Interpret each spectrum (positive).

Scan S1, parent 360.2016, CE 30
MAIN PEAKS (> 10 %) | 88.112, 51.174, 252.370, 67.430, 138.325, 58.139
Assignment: Ion formula probably C17H30NO7+. This scan alone may not settle the call. Much of the strong signal is not assigned to this ion. The spectrum may be mixed. Retention 343 s.

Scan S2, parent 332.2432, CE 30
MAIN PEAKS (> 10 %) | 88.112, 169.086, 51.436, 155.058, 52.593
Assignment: Ion formula probably C17H34NO5+. This scan alone may not settle the call. (p = 0.86) The spectrum may be mixed. Retention 343 s.

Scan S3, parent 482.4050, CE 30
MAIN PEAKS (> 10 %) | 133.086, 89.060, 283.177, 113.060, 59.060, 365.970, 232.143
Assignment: Likely formula C25H52O7 ([M+NH4]+, ion C25H56NO7+). Likely class: Organooxygen compounds. (p = 0.88) The spectrum may be mixed. Retention 343 s.
Candidates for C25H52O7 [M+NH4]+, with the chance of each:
CCCCCCCCCCCCCOCCOCCOCCOCCOCCOCCO (28%)
CCCCCCCCCCCC(C)OCCOCCOCCOCCOCCOCCO (in silico) (6%)
not listed (66%)

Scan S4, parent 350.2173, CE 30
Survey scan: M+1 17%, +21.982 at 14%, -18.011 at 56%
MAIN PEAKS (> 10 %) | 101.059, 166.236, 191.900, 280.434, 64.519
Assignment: Ion formula probably C16H32NO7+. Another ion of the same compound would help confirm this. Much of the strong signal is not assigned to this ion. Retention 343 s.

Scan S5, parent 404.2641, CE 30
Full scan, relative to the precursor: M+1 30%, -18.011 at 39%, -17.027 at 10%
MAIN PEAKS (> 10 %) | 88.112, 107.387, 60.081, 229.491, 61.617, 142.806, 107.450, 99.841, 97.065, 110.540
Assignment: Ion formula probably C20H38NO7+. This scan alone may not settle the call. Much of the strong signal is not assigned to this ion. Retention 343 s.

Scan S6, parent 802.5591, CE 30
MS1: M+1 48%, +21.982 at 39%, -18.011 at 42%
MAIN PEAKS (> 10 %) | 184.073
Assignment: Ion formula probably C43H81NO10P+. Retention 343 s.

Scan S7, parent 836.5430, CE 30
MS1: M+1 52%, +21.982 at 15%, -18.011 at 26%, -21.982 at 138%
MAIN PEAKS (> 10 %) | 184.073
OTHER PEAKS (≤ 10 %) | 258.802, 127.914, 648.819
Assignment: Likely formula C46H78NO10P ([M+H]+, ion C46H79NO10P+). Likely class: Glycerophospholipids. (p = 0.72). Retention 344 s.

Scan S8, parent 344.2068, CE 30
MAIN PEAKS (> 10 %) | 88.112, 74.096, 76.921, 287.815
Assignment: Ion formula probably C17H30NO6+. This scan alone may not settle the call. (p = 0.84) The spectrum may be mixed. Retention 344 s.

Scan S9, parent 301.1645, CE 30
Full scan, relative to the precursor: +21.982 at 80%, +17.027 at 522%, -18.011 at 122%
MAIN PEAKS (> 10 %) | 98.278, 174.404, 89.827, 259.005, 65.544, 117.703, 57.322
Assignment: Ion formula probably C15H25O6+. Another ion of the same compound would help confirm this. Much of the strong signal is not assigned to this ion. Retention 344 s.

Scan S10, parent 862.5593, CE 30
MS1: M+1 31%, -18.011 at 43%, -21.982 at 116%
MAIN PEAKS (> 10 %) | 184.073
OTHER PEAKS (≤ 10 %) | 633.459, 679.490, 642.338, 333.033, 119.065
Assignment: Likely formula C48H80NO10P ([M+H]+, ion C48H81NO10P+). (p = 0.75). Retention 344 s.

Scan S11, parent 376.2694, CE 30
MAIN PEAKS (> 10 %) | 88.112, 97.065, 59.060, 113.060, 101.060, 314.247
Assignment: Ion formula probably C19H38NO6+. This scan alone may not settle the call. (p = 0.83) The spectrum may be mixed. Retention 344 s.

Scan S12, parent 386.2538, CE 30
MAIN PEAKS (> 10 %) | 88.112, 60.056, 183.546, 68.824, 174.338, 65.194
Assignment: Ion formula probably C20H36NO6+. This scan alone may not settle the call. (p = 0.83) The spectrum may be mixed. Retention 344 s.

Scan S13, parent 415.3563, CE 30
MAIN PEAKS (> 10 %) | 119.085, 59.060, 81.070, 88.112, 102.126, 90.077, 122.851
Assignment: Likely formula C28H46O2 ([M+H]+, ion C28H47O2+). This scan alone may not settle the call. (p = 0.74) The spectrum may be mixed. Retention 344 s.
Candidates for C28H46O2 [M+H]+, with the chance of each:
Cholesterol Formate, CC(C)CCCC(C)C1CCC2C3CC=C4CC(OC=O)CCC4(C)C3CCC12C (22%)
4alpha-formyl-5alpha-cholest-7-en-3beta-ol, CC(C)CCCC(C)C1CCC2C3=CCC4C(C=O)C(O)CCC4(C)C3CCC21C (8%)
CC(C)CCCC(C)C1CCC2C3CCC4CC(=O)C(=CO)CC4(C)C3CCC12C (3%)
not listed (67%)

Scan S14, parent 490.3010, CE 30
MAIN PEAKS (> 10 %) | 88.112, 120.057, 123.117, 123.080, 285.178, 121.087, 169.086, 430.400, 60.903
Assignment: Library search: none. Formula: undetermined. Low-mass fragments fit 123.117 C9H15+, 123.080 C8H11O+, 88.112 C5H14N+. The spectrum may be mixed. Retention 344 s.

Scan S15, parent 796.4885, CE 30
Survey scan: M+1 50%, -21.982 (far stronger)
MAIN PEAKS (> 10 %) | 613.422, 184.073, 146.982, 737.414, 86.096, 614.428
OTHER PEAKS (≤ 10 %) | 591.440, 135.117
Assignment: Likely formula C44H72NO8P ([M+Na]+, ion C44H72NNaO8P+). Likely class: Glycerophospholipids. (p = 0.76). Retention 345 s.

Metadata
Organism: Caenorhabditis elegans
MS platform: Thermo Orbitrap ID-X Tribrid
Medium: NGM plates with OP50, 51 mM NaCl
Material: whole worms (day 1 adults)
Method: positive mode lipidomics, C18
Time: day 1 adult
Genotype: wild type
Sample: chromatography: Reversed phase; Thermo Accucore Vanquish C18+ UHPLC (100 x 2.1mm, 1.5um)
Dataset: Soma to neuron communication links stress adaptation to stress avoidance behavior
